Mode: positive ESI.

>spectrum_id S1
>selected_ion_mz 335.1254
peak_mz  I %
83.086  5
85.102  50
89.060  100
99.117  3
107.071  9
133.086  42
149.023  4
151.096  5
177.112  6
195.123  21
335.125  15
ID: [M+Na]+ of C19H20O4; a weak lead is c1cc(OCC2CO2)ccc1Cc1ccc(OCC2CO2)cc1 or something close to it. Another ion of the same compound would help confirm this. Estimated probability 0.53. tR 25 s.
Peak assignments: 335.125 C19H20NaO4+ (precursor); 149.023 C8H5O3+; 107.071 C4H11O3+; 85.102 C6H13+; 83.086 C6H11+

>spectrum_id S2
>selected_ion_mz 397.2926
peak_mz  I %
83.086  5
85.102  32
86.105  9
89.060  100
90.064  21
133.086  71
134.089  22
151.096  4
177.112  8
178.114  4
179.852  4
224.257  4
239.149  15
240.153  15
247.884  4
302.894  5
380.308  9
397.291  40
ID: By mass alone: 133.086 C6H13O3+, 89.060 C4H9O2+, 85.102 C6H13+. Formula: undetermined. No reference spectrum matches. tR 28 s.

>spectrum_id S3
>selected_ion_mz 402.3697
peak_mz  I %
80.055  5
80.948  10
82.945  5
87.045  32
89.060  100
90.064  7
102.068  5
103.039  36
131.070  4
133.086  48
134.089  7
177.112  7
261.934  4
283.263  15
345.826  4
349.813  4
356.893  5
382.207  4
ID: By mass alone: 133.086 C6H13O3+, 103.039 C4H7O3+, 89.060 C4H9O2+, 87.045 C4H7O2+. Formula: undetermined. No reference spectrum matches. tR 29 s.

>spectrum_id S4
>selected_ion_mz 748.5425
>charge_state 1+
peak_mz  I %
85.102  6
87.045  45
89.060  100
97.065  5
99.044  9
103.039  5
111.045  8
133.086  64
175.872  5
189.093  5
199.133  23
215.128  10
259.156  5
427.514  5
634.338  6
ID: Ion C36H78NO14+, likely [M+NH4]+ of C36H74O14; structure open. Estimated probability 0.74. tR 29 s.
Structure candidates for C36H74O14 [M+NH4]+, most likely first: CCCCCCCCCCOCCOCCOCCOCCOCCOCCOCCOCCOCCOCCOCCOCCOCCO (0.48); not listed (0.52)
Peak assignments: 215.128 C11H19O4+; 133.086 C6H13O3+; 111.045 C6H7O2+; 103.039 C4H7O3+; 99.044 C5H7O2+; 97.065 C6H9O+; 89.060 C4H9O2+; 87.045 C4H7O2+; 85.102 C6H13+

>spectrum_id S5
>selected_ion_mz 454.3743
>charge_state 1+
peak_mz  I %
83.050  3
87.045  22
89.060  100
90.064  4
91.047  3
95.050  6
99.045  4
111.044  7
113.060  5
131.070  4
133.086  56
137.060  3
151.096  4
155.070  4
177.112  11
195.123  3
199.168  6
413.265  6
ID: By mass alone: 133.086 C6H13O3+, 113.060 C6H9O2+, 111.044 C6H7O2+, 95.050 C6H7O+, 89.060 C4H9O2+, 87.045 C4H7O2+. Formula: undetermined. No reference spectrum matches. tR 29 s.

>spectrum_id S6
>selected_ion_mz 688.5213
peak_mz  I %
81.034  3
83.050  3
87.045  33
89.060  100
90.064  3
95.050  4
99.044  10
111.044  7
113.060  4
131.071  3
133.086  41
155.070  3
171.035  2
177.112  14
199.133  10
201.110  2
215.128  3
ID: Ion C34H74NO12+, likely [M+NH4]+ of C34H70O12; structure open. Estimated probability 0.84. tR 30 s.
Structure candidates for C34H70O12 [M+NH4]+, most likely first: CCCCCCCCCCCCOCCOCCOCCOCCOCCOCCOCCOCCOCCOCCOCCO (0.36); CCCCCCCCCCC(C)OCCOCCOCCOCCOCCOCCOCCOCCOCCOCCOCCO (in silico) (0.04); not listed (0.60)
Peak assignments: 199.133 C11H19O3+; 177.112 C8H17O4+; 133.086 C6H13O3+; 113.060 C6H9O2+; 111.044 C6H7O2+; 99.044 C5H7O2+; 89.060 C4H9O2+; 87.045 C4H7O2+

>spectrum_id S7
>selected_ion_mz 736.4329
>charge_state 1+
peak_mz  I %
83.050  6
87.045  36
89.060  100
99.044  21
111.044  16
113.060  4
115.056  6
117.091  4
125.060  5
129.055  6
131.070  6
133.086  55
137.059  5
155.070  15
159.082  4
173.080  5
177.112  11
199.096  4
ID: Ion C32H66NO17+, likely [M+NH4]+ of C32H62O17; structure open. Estimated probability 0.87. tR 32 s.
Structure candidates for C32H62O17 [M+NH4]+, most likely first: OCCOCCOCCOCCOCCOCCOCCOC1COC2C(OCCOCCOCCOCCOCCOCCO)COC12 (in silico) (0.12); not listed (0.88)
Peak assignments: 177.112 C8H17O4+; 155.070 C8H11O3+; 137.059 C8H9O2+; 133.086 C6H13O3+; 131.070 C6H11O3+; 129.055 C6H9O3+; 125.060 C7H9O2+; 111.044 C6H7O2+; 99.044 C5H7O2+; 89.060 C4H9O2+; 87.045 C4H7O2+; 83.050 C5H7O+

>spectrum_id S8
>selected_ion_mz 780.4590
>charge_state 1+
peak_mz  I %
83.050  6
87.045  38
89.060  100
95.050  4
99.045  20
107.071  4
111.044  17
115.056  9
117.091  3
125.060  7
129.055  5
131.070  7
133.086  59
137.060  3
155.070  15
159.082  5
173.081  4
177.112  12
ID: By mass alone: 155.070 C8H11O3+, 133.086 C6H13O3+, 125.060 C7H9O2+, 111.044 C6H7O2+, 99.045 C5H7O2+, 89.060 C4H9O2+, 87.045 C4H7O2+, 83.050 C5H7O+. Formula: undetermined. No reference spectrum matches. tR 32 s.

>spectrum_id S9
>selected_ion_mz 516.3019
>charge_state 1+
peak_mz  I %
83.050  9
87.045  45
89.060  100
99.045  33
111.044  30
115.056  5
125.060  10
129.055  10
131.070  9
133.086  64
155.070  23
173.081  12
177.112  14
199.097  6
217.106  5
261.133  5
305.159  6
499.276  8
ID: Best ion formula, uncertain: C22H46NO12+. Estimated probability 0.69. tR 33 s.
Structure candidates for C22H42O12 [M+NH4]+, most likely first: OCCOCCOCCOCCOC1COC2C(OCCOCCOCCOCCO)COC12 (0.28); O=C(CCCCC(=O)OCCOCCOCCOCCO)OCCOCCOCCOCCO (0.06); OCCOCCOCCOCCOCCOC1COC2C(OCCOCCOCCO)COC12 (in silico) (0.03); not listed (0.63)
Peak assignments: 499.276 C22H43O12+; 199.097 C10H15O4+; 177.112 C8H17O4+; 173.081 C8H13O4+; 155.070 C8H11O3+; 133.086 C6H13O3+; 131.070 C6H11O3+; 129.055 C6H9O3+; 125.060 C7H9O2+; 111.044 C6H7O2+; 99.045 C5H7O2+; 89.060 C4H9O2+; 87.045 C4H7O2+; 83.050 C5H7O+

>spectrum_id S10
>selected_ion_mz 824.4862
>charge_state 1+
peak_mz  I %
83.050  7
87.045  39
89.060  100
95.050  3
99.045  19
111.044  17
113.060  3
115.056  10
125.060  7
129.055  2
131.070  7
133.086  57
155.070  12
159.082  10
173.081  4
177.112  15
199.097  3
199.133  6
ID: Best ion formula, uncertain: C36H74NO19+. Estimated probability 0.59. tR 34 s.
Structure candidates for C36H70O19 [M+NH4]+, most likely first: OCCOCCOCCOCCOCCOCCOCCOCCOC1COC2C(OCCOCCOCCOCCOCCOCCOCCO)COC12 (in silico) (0.09); OCCOCCOCCOCCOCCOCCOCCOCCOCCOC1COC2C(OCCOCCOCCOCCOCCOCCO)COC12 (in silico) (0.03); not listed (0.88)
Peak assignments: 199.133 C11H19O3+; 177.112 C8H17O4+; 155.070 C8H11O3+; 133.086 C6H13O3+; 131.070 C6H11O3+; 125.060 C7H9O2+; 111.044 C6H7O2+; 99.045 C5H7O2+; 89.060 C4H9O2+; 87.045 C4H7O2+; 83.050 C5H7O+

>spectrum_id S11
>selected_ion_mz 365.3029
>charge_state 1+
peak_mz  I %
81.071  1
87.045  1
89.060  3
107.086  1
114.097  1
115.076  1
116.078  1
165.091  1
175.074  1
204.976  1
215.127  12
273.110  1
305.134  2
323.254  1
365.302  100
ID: By mass alone: 115.076 C6H11O2+, 89.060 C4H9O2+, 81.071 C6H9+. Formula: undetermined. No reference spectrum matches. tR 35 s.

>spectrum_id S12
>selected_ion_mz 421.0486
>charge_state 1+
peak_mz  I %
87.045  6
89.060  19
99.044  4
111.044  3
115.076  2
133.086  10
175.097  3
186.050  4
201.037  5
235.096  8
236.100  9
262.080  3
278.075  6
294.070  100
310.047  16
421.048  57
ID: By mass alone: 89.060 C4H9O2+, 87.045 C4H7O2+. Formula: undetermined. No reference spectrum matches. tR 35 s.

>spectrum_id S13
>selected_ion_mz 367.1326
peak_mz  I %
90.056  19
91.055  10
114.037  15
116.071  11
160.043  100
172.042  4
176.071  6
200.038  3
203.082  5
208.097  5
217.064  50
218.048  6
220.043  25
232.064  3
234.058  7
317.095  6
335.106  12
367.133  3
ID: Likely COC(=O)C(NC(=O)Cc1ccccc1)C1NC(C(=O)O)C(C)(C)S1 (C17H22N2O5S, [M+H]+). Estimated probability 0.72. tR 36 s.
Structure candidates for C17H22N2O5S [M+H]+, most likely first: COC(=O)C(NC(=O)Cc1ccccc1)C1NC(C(=O)O)C(C)(C)S1 (0.72); not listed (0.28)
Peak assignments: 367.133 C17H23N2O5S+ (precursor); 220.043 C11H10NO2S+; 217.064 C8H13N2O3S+; 203.082 C11H11N2O2+; 176.071 C10H10NO2+; 172.042 C7H10NO2S+; 160.043 C6H10NO2S+ (piece *C1NC(C(=O)O)C(C)(C)S1); 116.071 C5H10NO2+; 114.037 C5H8NS+; 91.055 C7H7+ benzyl/tropylium; 90.056 C3H8NO2+

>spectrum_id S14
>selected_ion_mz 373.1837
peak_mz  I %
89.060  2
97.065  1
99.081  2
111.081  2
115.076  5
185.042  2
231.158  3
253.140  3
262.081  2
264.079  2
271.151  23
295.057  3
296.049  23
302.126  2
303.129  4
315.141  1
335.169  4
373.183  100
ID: By mass alone: 115.076 C6H11O2+, 111.081 C7H11O+, 99.081 C6H11O+, 97.065 C6H9O+, 89.060 C4H9O2+. Formula: undetermined. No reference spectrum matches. tR 36 s.

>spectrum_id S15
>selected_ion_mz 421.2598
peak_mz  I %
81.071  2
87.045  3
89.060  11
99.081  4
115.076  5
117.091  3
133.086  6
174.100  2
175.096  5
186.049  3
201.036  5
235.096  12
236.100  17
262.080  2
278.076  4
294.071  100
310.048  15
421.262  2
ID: By mass alone: 115.076 C6H11O2+, 89.060 C4H9O2+. Formula: undetermined. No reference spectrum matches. tR 37 s.

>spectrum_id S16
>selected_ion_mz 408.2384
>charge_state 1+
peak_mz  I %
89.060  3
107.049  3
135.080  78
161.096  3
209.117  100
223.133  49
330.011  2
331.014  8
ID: [M+NH4]+ of C22H30O6; best candidate, uncertain: COCC(O)COc1ccc(C(C)(C)c2ccc(OCC(O)CO)cc2)cc1. Likely class: Benzene and substituted derivatives. Estimated probability 0.61. tR 37 s.
Structure candidates for C22H30O6 [M+NH4]+, most likely first: COCC(O)COc1ccc(C(C)(C)c2ccc(OCC(O)CO)cc2)cc1 (0.61); COC(CO)COc1ccc(C(C)(C)c2ccc(OCC(O)CO)cc2)cc1 (0.05); not listed (0.34)
Peak assignments: 209.117 C12H17O3+; 135.080 C9H11O+

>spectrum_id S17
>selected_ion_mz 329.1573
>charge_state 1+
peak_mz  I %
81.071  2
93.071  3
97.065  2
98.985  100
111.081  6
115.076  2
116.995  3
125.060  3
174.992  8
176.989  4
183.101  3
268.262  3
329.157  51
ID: By mass alone: 111.081 C7H11O+. Formula candidates: C14H26NaO7+ 0.19. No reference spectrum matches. tR 38 s.

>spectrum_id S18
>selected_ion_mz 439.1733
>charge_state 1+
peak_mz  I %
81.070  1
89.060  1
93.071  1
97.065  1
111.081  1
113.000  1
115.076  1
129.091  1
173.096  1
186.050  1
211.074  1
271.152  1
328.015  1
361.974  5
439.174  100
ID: By mass alone: 129.091 C7H13O2+, 115.076 C6H11O2+, 111.081 C7H11O+, 97.065 C6H9O+, 93.071 C7H9+, 89.060 C4H9O2+, 81.070 C6H9+. Formula: undetermined. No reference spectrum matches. tR 38 s.

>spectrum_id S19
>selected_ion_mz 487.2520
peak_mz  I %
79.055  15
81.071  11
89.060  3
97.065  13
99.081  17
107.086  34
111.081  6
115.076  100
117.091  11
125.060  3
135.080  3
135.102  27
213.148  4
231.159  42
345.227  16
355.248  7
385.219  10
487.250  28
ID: By mass alone: 135.102 C6H15O3+, 117.091 C6H13O2+, 115.076 C6H11O2+, 111.081 C7H11O+, 107.086 C8H11+, 99.081 C6H11O+, 97.065 C6H9O+, 81.071 C6H9+, 79.055 C6H7+. Formula: undetermined. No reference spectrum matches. tR 38 s.

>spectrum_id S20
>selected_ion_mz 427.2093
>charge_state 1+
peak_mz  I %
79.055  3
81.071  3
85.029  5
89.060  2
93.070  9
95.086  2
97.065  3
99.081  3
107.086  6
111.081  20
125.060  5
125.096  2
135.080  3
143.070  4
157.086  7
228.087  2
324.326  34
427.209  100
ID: Ion C23H32NaO6+, likely [M+Na]+ of C23H32O6; structure open. Likely class: Benzene and substituted derivatives. Another ion of the same compound would help confirm this. Estimated probability 0.87. tR 39 s.
Peak assignments: 427.209 C23H32NaO6+ (precursor); 157.086 C8H13O3+; 143.070 C7H11O3+; 135.080 C9H11O+; 125.096 C8H13O+; 125.060 C7H9O2+; 111.081 C7H11O+; 107.086 C8H11+; 99.081 C6H11O+; 97.065 C6H9O+; 95.086 C7H11+; 93.070 C7H9+; 85.029 C4H5O2+; 81.071 C6H9+; 79.055 C6H7+

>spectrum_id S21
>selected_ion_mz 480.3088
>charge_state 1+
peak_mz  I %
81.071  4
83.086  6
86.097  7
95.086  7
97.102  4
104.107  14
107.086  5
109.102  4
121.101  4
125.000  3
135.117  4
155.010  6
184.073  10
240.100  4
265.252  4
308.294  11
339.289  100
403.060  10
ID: Ion formula C23H47NO7P+; adduct and structure open. tR 40 s.

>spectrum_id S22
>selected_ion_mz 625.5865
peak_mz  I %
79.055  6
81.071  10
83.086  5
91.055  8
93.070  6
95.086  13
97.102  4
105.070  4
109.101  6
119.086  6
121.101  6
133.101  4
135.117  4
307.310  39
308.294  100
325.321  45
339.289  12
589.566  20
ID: Ion formula C38H77N2O4+; adduct and structure open. tR 41 s.

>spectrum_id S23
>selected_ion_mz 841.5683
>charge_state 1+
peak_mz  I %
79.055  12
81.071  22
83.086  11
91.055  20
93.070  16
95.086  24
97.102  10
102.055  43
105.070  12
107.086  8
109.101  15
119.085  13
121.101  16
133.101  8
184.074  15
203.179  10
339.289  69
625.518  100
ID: Best ion formula, uncertain: C45H82N2O10P+. Another ion of the same compound would help confirm this. Estimated probability 0.62. tR 42 s.
Peak assignments: 184.074 C5H15NO4P+; 133.101 C10H13+; 121.101 C9H13+; 119.085 C9H11+; 109.101 C8H13+; 107.086 C8H11+; 105.070 C8H9+; 102.055 C4H8NO2+; 97.102 C7H13+; 95.086 C7H11+; 93.070 C7H9+; 91.055 C7H7+; 83.086 C6H11+; 81.071 C6H9+; 79.055 C6H7+

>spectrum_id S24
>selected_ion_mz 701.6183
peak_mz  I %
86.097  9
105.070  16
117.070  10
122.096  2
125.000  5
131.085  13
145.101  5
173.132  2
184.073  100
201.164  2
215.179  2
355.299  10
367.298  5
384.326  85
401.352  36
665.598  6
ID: By mass alone: 131.085 C10H11+, 117.070 C9H9+, 105.070 C8H9+, 86.097 C5H12N+. Formula: undetermined. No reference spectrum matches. tR 42 s.

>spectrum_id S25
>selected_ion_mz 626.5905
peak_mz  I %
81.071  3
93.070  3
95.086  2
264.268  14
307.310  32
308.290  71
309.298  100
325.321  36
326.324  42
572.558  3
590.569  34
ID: Ion formula C38H77N2O4+; adduct and structure open. The selected precursor is its M+1 isotope peak. tR 43 s.

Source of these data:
Sample origin: Homo sapiens
MS platform: Exactive (Thermo Scientific)
Preparation in this study: Lipids extracted from cells, resuspended in chloroform/methanol 2:1; Ultimate 3000 UHPLC, Accucore C18 reverse phase column, Q Exactive Orbitrap, positive ESI, m/z 250-1800.
Treatment: untreated control
Strain: HepG2
Material: hepatoma cells
Extract: chloroform/methanol
Dataset: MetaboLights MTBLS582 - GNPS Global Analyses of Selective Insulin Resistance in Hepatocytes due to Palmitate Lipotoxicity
